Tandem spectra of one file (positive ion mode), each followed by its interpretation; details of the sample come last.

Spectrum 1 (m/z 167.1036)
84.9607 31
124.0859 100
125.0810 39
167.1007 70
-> Ion formula C6H11N6+; adduct and structure open. tR 7.0 min.

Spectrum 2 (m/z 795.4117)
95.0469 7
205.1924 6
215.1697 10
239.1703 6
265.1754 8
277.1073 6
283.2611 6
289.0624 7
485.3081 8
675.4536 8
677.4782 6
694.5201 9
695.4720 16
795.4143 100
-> No confident match or formula. tR 6.3 min.

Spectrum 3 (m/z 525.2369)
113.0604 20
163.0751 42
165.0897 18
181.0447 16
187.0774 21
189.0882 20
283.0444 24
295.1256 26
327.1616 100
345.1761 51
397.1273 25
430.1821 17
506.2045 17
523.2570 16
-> Tentative composition C26H37O11+. A better scan would help confirm this. tR 3.1 min.

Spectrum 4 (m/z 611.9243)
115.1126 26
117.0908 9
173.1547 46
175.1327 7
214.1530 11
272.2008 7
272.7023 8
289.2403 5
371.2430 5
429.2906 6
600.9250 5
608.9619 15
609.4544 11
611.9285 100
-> By mass alone: 173.1547 C10H21O2+, 115.1126 C7H15O+. tR 8.4 min.

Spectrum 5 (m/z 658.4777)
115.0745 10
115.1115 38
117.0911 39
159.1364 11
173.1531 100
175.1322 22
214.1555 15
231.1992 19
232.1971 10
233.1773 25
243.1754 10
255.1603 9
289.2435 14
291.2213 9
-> Candidate ion formulas, none certain: C38H64N3O6+ (score 0.12, explains 91%). tR 8.7 min.

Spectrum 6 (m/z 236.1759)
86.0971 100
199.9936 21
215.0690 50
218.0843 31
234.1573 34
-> Tentative composition C13H22N3O+. tR 3.8 min.

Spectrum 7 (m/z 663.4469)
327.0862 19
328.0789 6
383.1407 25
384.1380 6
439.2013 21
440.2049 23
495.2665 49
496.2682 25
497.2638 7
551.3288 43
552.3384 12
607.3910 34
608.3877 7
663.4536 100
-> [M+H]+ of C42H63O4P, probably Tris(2,4-di-tert-butylphenyl)phosphate, CC(C)(C)c1ccc(OP(=O)(Oc2ccc(C(C)(C)C)cc2C(C)(C)C)Oc2ccc(C(C)(C)C)cc2C(C)(C)C)c(C(C)(C)C)c1. Confidence 0.81. tR 9.9 min.
Peaks: 383.1407: C22H24O4P+; 439.2013: C26H32O4P+; 495.2665: C30H40O4P+ loss of C12H24; 551.3288: C34H48O4P+ loss of C8H16; 552.3384: C34H49O4P+•; 607.3910: C38H56O4P+ loss of C4H8; 663.4536: C42H64O4P+ precursor
Possible structures for C42H63O4P [M+H]+ (probability): Tris(2,4-di-tert-butylphenyl)phosphate, CC(C)(C)c1ccc(OP(=O)(Oc2ccc(C(C)(C)C)cc2C(C)(C)C)Oc2ccc(C(C)(C)C)cc2C(C)(C)C)c(C(C)(C)C)c1 (0.81); something else (0.19)

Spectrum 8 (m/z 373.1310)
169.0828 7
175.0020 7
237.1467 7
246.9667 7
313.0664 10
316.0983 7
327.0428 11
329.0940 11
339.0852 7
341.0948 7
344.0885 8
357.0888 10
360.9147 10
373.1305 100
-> Ion formula C20H21O7+; adduct and structure open. A better scan would help confirm this. tR 4.6 min.

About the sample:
Sample origin: Homo sapiens
MS platform: maXis
Preparation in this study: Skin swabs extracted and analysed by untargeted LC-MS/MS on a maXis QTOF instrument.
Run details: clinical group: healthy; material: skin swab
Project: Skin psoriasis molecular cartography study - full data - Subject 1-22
